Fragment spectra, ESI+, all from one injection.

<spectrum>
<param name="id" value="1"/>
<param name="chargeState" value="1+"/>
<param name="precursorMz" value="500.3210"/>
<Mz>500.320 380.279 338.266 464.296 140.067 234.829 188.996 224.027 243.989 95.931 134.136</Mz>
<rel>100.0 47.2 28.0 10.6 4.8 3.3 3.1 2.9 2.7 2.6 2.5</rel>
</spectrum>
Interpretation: Ion C24H47NNaO8+, likely [M+Na]+ of C24H47NO8; structure open. Another ion of the same compound would help confirm this. Retention time: 4.5 min.
Assigned peaks: 140.067 C5H11NNaO2+ | 338.266 C18H37NNaO3+ | 500.320 C24H47NNaO8+ precursor

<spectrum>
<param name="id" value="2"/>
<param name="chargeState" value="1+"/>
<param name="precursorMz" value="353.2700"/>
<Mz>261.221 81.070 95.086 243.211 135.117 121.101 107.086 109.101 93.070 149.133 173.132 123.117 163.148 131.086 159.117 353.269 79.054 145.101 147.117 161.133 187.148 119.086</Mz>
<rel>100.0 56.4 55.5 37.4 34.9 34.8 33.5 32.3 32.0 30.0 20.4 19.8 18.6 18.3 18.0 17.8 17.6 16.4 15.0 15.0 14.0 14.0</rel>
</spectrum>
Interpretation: A weak lead: MG 18:3, C21H36O4, [M+H]+. Retention time: 5.0 min.
Assigned peaks: 79.054 C6H7+ | 81.070 C6H9+ | 93.070 C7H9+ | 95.086 C7H11+ | 107.086 C8H11+ | 109.101 C8H13+ | 119.086 C9H11+ | 121.101 C9H13+ | 123.117 C9H15+ | 131.086 C10H11+ | 135.117 C10H15+ | 145.101 C11H13+ | 147.117 C11H15+ | 149.133 C11H17+ | 159.117 C12H15+ | 161.133 C12H17+ | 163.148 C12H19+ | 173.132 C13H17+ | 187.148 C14H19+ | 243.211 C18H27+ | 261.221 C18H29O+ loss of C3H8O3 | 353.269 C21H37O4+ precursor

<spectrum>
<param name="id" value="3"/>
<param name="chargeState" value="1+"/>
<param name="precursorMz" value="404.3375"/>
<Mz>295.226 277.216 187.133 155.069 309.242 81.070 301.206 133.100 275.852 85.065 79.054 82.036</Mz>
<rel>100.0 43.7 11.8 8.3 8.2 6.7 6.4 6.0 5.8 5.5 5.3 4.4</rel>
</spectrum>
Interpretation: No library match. Candidate ion formulas, none certain: C22H46NO5+ 0.27. Low-mass fragments fit 133.100 C10H13+, 81.070 C6H9+, 79.054 C6H7+. Retention time: 5.2 min.

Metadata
Species: Zea mays, Bacillus subtilis
MS platform: Q-Exactive
Preparation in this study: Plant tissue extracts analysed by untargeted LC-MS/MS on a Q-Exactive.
Time: time point T4
Material: seed
Project: Corn Time Laps II
Tags: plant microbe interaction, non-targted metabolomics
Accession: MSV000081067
